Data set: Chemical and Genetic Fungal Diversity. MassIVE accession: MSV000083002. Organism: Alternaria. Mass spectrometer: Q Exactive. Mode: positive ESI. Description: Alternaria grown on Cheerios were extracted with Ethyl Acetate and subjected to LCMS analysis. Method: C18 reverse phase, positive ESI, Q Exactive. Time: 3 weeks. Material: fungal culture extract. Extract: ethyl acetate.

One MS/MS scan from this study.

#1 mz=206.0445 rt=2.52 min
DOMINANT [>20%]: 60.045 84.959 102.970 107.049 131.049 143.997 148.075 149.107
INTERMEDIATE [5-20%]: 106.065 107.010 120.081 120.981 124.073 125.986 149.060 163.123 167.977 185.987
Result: Best ion formula, uncertain: C10H8NO4+. This scan alone may not settle the call. Some main peaks are unassigned, so the spectrum may be mixed.
